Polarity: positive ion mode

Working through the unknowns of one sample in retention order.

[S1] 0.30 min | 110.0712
{"peak_mz": [56.0500,81.0449,83.0606,84.0811,87.0042,92.0166,93.0449,100.0244,105.0035,110.0714], "y": [47,36,488,18,126,76,367,37,60,999], "label": ["C3H6N+","C4H5N2+","C4H7N2+","","","","C5H5N2+","","","C5H8N3+ precursor"]}
-> Likely formula C5H7N3 ([M+H]+, ion C5H8N3+). This scan alone may not settle the call.
Ranked candidates for C5H7N3 [M+H]+: 0.14 2-(1H-imidazol-5-yl)ethenamine, NC=Cc1cnc[nH]1; 0.86 not listed

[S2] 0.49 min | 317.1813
{"peak_mz": [70.0655,72.0811,84.0809,86.0966,118.0863,120.0808,129.1022,171.1128,187.1080,215.1393], "y": [999,669,211,549,196,199,214,221,179,424], "label": ["C4H8N+","C4H10N+","C5H10N+","C5H12N+","C5H12NO2+","C8H10N+","C6H13N2O+","C8H15N2O2+","C8H15N2O3+","C10H19N2O3+"]}
-> Likely formula C13H24N4O5 ([M+H]+, ion C13H25N4O5+). This scan alone may not settle the call.
Ranked candidates for C13H24N4O5 [M+H]+: 0.14 Gly-Leu-Gln, CC(C)CC(NC(=O)CN)C(=O)NC(CCC(N)=O)C(=O)O; 0.10 Gly-Ile-Gln, CCC(C)C(NC(=O)CN)C(=O)NC(CCC(N)=O)C(=O)O; 0.76 not listed

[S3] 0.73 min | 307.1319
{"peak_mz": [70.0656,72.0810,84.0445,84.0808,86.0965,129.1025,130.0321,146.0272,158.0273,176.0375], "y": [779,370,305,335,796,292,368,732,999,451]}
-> Tentative formulas, best first: C12H23N2O5S+ 0.53. The first would be C12H22N2O5S as [M+H]+. Under C12H23N2O5S+: fragment formulas: 176.0375 C6H10NO3S+, 158.0273 C6H8NO2S+, 146.0272 C5H8NO2S+, 130.0321 C5H8NOS+, 129.1025 C6H13N2O+, 86.0965 C5H12N+, 84.0808 C5H10N+, 84.0445 C4H6NO+, 72.0810 C4H10N+, 70.0656 C4H8N+.

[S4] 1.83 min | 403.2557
{"peak_mz": [70.0654,72.0811,84.0811,86.0966,102.0549,110.0715,129.1023,183.1126,229.1182,403.2547], "y": [156,232,406,493,58,57,999,71,149,76], "label": ["C4H8N+","C4H10N+","C5H10N+","C5H12N+","C4H8NO2+","C5H8N3+","C6H13N2O+","C9H15N2O2+","C10H17N2O4+","C18H35N4O6+ precursor"]}
-> Likely formula C18H34N4O6 ([M+H]+, ion C18H35N4O6+). Class: Polypeptides.

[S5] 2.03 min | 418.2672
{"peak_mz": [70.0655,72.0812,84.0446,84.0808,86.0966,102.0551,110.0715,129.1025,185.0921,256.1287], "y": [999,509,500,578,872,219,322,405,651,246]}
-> Low-mass fragments fit 129.1025 C6H13N2O+, 110.0715 C5H8N3+, 102.0551 C4H8NO2+, 86.0966 C5H12N+, 84.0808 C5H10N+, 84.0446 C4H6NO+, 72.0812 C4H10N+, 70.0655 C4H8N+. Possible markers: 110.0715 (histidine immonium), 86.0966 (leucine or isoleucine immonium), 84.0808 (lysine or pipecolate immonium).

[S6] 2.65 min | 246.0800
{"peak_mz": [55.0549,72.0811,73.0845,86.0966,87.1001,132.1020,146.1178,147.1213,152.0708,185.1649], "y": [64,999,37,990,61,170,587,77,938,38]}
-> Tentative formulas, best first: C10H16NO4S+ 0.80. The first would be C10H15NO4S as [M+H]+. Under C10H16NO4S+: main product ions: 152.0708 C8H10NO2+, 146.1178 C7H16NO2+, 132.1020 C6H14NO2+, 86.0966 C5H12N+, 72.0811 C4H10N+, 55.0549 C4H7+.

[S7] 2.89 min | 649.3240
{"peak_mz": [70.0656,72.0811,84.0446,84.0811,86.0966,104.0529,120.0807,129.1027,229.1182,298.1387], "y": [956,358,180,326,999,191,154,254,216,214], "label": ["C4H8N+","C4H10N+","C4H6NO+","C5H10N+","C5H12N+","C4H10NS+","C8H10N+","C6H13N2O+","C10H17N2O4+",""]}
-> Likely formula C27H48N6O10S ([M+H]+, ion C27H49N6O10S+). This scan alone may not settle the call.

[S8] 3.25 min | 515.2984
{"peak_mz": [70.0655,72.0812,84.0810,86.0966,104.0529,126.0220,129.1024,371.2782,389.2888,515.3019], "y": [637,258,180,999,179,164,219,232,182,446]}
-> Low-mass fragments fit 129.1024 C6H13N2O+, 86.0966 C5H12N+, 84.0810 C5H10N+, 72.0812 C4H10N+, 70.0655 C4H8N+. Possible markers: 86.0966 (leucine or isoleucine immonium), 84.0810 (lysine or pipecolate immonium), 70.0655 (proline immonium). Tentative formulas, best first: C25H43N2O9+ 0.08.

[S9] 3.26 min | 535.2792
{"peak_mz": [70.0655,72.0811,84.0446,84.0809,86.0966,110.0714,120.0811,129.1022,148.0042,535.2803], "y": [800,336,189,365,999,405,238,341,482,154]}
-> Low-mass fragments fit 129.1022 C6H13N2O+, 120.0811 C8H10N+, 110.0714 C5H8N3+, 86.0966 C5H12N+, 84.0809 C5H10N+, 84.0446 C4H6NO+, 72.0811 C4H10N+, 70.0655 C4H8N+. Possible markers: 120.0811 (phenylalanine immonium), 110.0714 (histidine immonium), 86.0966 (leucine or isoleucine immonium).

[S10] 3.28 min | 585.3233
{"peak_mz": [70.0655,72.0811,84.0447,84.0810,86.0966,110.0712,129.1022,157.1339,185.1283,256.1661], "y": [892,361,156,221,999,148,252,128,360,270], "label": ["C4H8N+","C4H10N+","C4H6NO+","C5H10N+","C5H12N+","C5H8N3+","C6H13N2O+","C8H17N2O+","C9H17N2O2+","C12H22N3O3+"]}
-> Best ion formula, uncertain: C26H45N6O9+. The call may need more than this one scan.

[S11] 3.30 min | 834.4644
{"peak_mz": [70.0655,72.0813,86.0966,185.1652,199.1079,213.1597,215.1393,227.1026,340.1867,521.2595], "y": [999,232,630,210,487,195,152,725,300,211], "label": ["C4H8N+","C4H10N+","C5H12N+","C10H21N2O+","C9H15N2O3+","C11H21N2O2+","C10H19N2O3+","C10H15N2O4+","C16H26N3O5+",""]}
-> Best ion formula, uncertain: C40H64N7O12+.

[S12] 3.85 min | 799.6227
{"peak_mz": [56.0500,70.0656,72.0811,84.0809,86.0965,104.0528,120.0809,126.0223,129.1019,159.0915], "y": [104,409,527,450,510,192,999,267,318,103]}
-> Low-mass fragments fit 159.0915 C10H11N2+, 120.0809 C8H10N+, 86.0965 C5H12N+, 84.0809 C5H10N+, 72.0811 C4H10N+, 70.0656 C4H8N+, 56.0500 C3H6N+. Possible markers: 120.0809 (phenylalanine immonium), 86.0965 (leucine or isoleucine immonium), 84.0809 (lysine or pipecolate immonium).

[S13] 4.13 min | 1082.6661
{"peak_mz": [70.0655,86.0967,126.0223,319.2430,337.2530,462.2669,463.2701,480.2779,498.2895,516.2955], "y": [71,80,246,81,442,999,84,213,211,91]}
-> Low-mass fragments fit 86.0967 C5H12N+, 70.0655 C4H8N+.

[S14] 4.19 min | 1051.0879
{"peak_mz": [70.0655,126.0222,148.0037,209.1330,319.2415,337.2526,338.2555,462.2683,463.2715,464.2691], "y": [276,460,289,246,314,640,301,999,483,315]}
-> Low-mass fragments fit 70.0655 C4H8N+. Possible markers: 70.0655 (proline immonium).

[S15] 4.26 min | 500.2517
{"peak_mz": [126.0221,141.0183,151.0755,175.0755,191.1068,289.1796,320.2459,338.2560,463.2709,464.2757], "y": [512,140,999,133,368,626,135,251,241,263], "label": ["","C6H5O4+","C9H11O2+","C11H11O2+","C12H15O2+","C18H25O3+","","","",""]}
-> Likely formula C24H34O10 ([M+NH4]+, ion C24H38NO10+).

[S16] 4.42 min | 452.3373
{"peak_mz": [62.0605,109.1013,120.0808,159.1169,227.1789,319.2433,337.2508,381.3154,398.3063,399.3212], "y": [516,225,668,155,128,145,285,999,842,287], "label": ["C2H8NO+","C8H13+","C8H10N+","C12H15+","C17H23+","C24H31+","","","C26H40NO2+",""]}
-> Likely formula C26H45NO5 ([M+H]+, ion C26H46NO5+). Class: Steroids and steroid derivatives. This scan alone may not settle the call.

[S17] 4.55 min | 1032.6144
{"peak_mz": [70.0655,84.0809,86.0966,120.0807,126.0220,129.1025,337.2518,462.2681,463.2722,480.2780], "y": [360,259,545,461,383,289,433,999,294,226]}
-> Low-mass fragments fit 129.1025 C6H13N2O+, 120.0807 C8H10N+, 86.0966 C5H12N+, 84.0809 C5H10N+, 70.0655 C4H8N+. Possible markers: 120.0807 (phenylalanine immonium), 86.0966 (leucine or isoleucine immonium), 84.0809 (lysine or pipecolate immonium).

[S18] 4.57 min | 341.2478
{"peak_mz": [93.0698,95.0857,107.0853,133.1011,159.1172,171.1168,213.1641,281.2262,323.2356,341.2478], "y": [106,104,102,96,165,125,107,116,125,999], "label": ["C7H9+","C7H11+","C8H11+","C10H13+","C12H15+","C13H15+","C16H21+","C21H29+","","C23H33O2+ precursor"]}
-> Likely formula C23H36O4 ([M+H-2H2O]+, ion C23H33O2+). Class: Steroids and steroid derivatives.
Ranked candidates for C23H36O4 [M+H-2H2O]+: 0.08 CC(CC(=O)O)C1CCC2C3C=CC4CC(O)CCC4(C)C3CC(O)C12C; 0.03 CC(CC(=O)O)C1C=CC2C3C(O)CC4CC(O)CCC4(C)C3CCC12C (in silico); 0.89 not listed

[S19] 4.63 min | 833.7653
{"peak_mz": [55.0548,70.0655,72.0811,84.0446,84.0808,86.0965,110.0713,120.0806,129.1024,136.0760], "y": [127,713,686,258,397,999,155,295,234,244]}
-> Low-mass fragments fit 136.0760 C8H10NO+, 129.1024 C6H13N2O+, 120.0806 C8H10N+, 110.0713 C5H8N3+, 86.0965 C5H12N+, 84.0808 C5H10N+, 84.0446 C4H6NO+, 72.0811 C4H10N+, 70.0655 C4H8N+, 55.0548 C4H7+. Possible markers: 136.0760 (tyrosine immonium), 120.0806 (phenylalanine immonium), 110.0713 (histidine immonium).

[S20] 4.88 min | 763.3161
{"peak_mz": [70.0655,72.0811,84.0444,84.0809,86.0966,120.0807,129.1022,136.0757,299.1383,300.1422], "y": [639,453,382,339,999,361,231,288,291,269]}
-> Low-mass fragments fit 136.0757 C8H10NO+, 129.1022 C6H13N2O+, 120.0807 C8H10N+, 86.0966 C5H12N+, 84.0809 C5H10N+, 84.0444 C4H6NO+, 72.0811 C4H10N+, 70.0655 C4H8N+. Possible markers: 136.0757 (tyrosine immonium), 120.0807 (phenylalanine immonium), 86.0966 (leucine or isoleucine immonium).

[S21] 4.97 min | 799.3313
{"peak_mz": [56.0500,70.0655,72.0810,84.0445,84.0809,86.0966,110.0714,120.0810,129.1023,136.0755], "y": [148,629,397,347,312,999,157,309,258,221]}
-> Low-mass fragments fit 136.0755 C8H10NO+, 129.1023 C6H13N2O+, 120.0810 C8H10N+, 110.0714 C5H8N3+, 86.0966 C5H12N+, 84.0809 C5H10N+, 84.0445 C4H6NO+, 72.0810 C4H10N+, 70.0655 C4H8N+, 56.0500 C3H6N+. Possible markers: 136.0755 (tyrosine immonium), 120.0810 (phenylalanine immonium), 110.0714 (histidine immonium).

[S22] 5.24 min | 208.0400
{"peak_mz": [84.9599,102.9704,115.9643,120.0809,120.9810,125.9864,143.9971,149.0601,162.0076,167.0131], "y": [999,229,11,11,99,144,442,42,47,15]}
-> Reads as calcium adduct ion (CaC7H10N3O2+).
